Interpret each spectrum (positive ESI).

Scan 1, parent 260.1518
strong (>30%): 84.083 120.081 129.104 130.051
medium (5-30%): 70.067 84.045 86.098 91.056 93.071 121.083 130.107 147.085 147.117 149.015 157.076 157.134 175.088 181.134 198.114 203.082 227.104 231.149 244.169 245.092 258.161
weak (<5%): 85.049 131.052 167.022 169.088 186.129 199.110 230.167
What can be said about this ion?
Ion formula probably C12H22NO5+. The call may need more than this one scan. Much of the strong signal is not assigned to this ion. It comes off at 1.6 min.

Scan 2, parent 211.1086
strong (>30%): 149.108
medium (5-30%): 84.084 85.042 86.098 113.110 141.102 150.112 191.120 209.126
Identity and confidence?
Likely formula C10H14N2O3 ([M+H]+, ion C10H15N2O3+). It comes off at 0.9 min.

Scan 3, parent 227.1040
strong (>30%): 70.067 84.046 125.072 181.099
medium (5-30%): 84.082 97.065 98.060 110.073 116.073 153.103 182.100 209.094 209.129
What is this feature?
Losses from the precursor: H2O to 209.094, CH2O2 to 181.099, C2H2O3 to 153.103. Tentatively Cyclo(Pro-Glu), O=C(O)CCC1NC(=O)C2CCCN2C1=O or a related isomer (C10H14N2O4, [M+H]+). Likely class: Carboxylic acids and derivatives. It comes off at 0.7 min.
Candidates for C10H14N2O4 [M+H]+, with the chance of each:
- Cyclo(Pro-Glu), O=C(O)CCC1NC(=O)C2CCCN2C1=O, p=53%
- CC(C(=O)O)N1CC(=O)N2CCCC2C1=O, p=4%
- something else, p=43%

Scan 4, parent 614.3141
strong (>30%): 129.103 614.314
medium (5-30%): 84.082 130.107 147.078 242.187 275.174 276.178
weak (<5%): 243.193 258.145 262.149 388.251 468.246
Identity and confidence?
Ion formula probably C26H44N7O10+. It comes off at 1.5 min.

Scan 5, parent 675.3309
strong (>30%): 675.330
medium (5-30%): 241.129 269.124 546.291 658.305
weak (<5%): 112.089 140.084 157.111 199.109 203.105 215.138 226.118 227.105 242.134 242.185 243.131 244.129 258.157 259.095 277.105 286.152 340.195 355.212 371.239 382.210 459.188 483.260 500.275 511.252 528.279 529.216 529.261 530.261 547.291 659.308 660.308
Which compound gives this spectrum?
Losses from the precursor: NH3 to 658.305, C5H7NO3 to 546.291. Likely formula C27H46N8O12 ([M+H]+, ion C27H47N8O12+). It comes off at 0.8 min.
Candidates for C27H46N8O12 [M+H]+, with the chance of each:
- CC(C)CC(NC(=O)C(CCC(=O)O)NC(=O)C(N)CCCN=C(N)N)C(=O)NC(CCC(=O)O)C(=O)NC(CCC(=O)O)C(=O)O, p=16%
- CCC(C)C(NC(=O)C(CCC(=O)O)NC(=O)C(N)CCCNC(=N)N)C(=O)NC(CCC(=O)O)C(=O)NC(CCC(=O)O)C(=O)O (in silico), p=5%
- something else, p=79%

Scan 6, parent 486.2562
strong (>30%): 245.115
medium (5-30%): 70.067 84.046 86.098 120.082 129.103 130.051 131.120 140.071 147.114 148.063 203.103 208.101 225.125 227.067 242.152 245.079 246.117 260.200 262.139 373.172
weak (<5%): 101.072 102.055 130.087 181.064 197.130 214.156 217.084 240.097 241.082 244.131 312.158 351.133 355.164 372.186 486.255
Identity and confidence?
Ion formula probably C21H36N5O8+. This scan alone may not settle the call. It comes off at 1.0 min.

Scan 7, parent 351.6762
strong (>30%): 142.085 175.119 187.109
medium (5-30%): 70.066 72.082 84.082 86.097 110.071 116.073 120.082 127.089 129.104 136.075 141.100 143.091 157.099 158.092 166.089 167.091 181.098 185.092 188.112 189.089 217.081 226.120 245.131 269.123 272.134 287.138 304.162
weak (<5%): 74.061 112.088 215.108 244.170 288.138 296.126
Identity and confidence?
Fragments with one fitting formula: 120.082 C8H10N+, 86.097 C5H12N+, 84.082 C5H10N+, 72.082 C4H10N+, 70.066 C4H8N+. It comes off at 0.7 min.

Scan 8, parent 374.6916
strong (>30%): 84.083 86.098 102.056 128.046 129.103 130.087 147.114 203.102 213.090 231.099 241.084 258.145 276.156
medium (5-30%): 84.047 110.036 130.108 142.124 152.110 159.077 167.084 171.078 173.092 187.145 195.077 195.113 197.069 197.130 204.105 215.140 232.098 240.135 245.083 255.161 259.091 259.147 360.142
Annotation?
Fragments with one fitting formula: 102.056 C4H8NO2+, 86.098 C5H12N+. It comes off at 0.5 min.

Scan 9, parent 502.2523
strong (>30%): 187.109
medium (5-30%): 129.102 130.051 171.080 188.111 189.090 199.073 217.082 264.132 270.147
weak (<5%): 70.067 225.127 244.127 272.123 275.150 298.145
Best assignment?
Likely formula C21H35N5O9 ([M+H]+, ion C21H36N5O9+). This scan alone may not settle the call. It comes off at 1.6 min.

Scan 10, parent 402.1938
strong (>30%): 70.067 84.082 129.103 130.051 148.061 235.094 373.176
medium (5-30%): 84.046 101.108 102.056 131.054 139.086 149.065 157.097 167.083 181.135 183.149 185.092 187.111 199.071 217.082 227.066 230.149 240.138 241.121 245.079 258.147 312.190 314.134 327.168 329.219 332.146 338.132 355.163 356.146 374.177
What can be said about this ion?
Fragments with one fitting formula: 130.051 C5H8NO3+, 102.056 C4H8NO2+, 101.108 C5H13N2+, 84.082 C5H10N+, 84.046 C4H6NO+. It comes off at 1.2 min.

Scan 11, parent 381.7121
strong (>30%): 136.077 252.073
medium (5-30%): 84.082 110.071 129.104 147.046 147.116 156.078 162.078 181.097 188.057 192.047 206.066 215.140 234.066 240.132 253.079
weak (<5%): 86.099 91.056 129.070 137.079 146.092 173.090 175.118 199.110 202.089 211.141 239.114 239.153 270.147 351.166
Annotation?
Fragments with one fitting formula: 129.104 C6H13N2O+, 84.082 C5H10N+. It comes off at 1.1 min.

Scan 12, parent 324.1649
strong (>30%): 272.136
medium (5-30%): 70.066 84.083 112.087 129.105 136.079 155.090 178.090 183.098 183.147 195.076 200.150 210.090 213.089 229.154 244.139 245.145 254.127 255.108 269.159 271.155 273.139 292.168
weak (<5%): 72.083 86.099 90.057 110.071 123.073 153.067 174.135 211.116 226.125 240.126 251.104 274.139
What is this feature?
Losses from the precursor: C2H8NO4P to 183.147. Fragments with one fitting formula: 70.066 C4H8N+. It comes off at 1.5 min.

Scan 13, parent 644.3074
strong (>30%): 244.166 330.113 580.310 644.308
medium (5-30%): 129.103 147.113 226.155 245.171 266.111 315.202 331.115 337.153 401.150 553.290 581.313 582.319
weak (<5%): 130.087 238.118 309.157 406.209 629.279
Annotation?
Ion formula probably C27H46N7O9S+. It comes off at 0.9 min.

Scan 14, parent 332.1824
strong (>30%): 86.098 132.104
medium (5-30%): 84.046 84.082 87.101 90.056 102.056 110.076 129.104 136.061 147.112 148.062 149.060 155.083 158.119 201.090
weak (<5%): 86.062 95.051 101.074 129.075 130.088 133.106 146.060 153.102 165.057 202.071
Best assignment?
Losses from the precursor: C8H13NO5 to 129.104. Likely formula C14H25N3O6 ([M+H]+, ion C14H26N3O6+). It comes off at 0.4 min.

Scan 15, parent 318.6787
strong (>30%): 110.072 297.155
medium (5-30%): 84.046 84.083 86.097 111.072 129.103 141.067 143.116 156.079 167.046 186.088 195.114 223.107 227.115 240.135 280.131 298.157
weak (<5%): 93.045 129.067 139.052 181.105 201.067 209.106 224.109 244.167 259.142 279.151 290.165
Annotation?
Fragments with one fitting formula: 86.097 C5H12N+, 84.046 C4H6NO+. It comes off at 1.2 min.

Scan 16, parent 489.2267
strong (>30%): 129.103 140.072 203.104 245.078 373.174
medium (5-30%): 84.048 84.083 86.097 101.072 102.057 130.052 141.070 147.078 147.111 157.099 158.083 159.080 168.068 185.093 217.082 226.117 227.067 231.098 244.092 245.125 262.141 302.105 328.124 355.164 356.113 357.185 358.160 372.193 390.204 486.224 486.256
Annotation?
Fragments with one fitting formula: 102.057 C4H8NO2+, 101.072 C4H9N2O+, 86.097 C5H12N+. It comes off at 0.9 min.

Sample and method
Organism or sample type: Akkermansia muciniphila
Mass spectrometer: impact HD
Sample: extract: methanol-water (4:1)
Title: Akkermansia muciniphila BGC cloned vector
Keywords: Gut microbiome, Akkermansia muciniphila
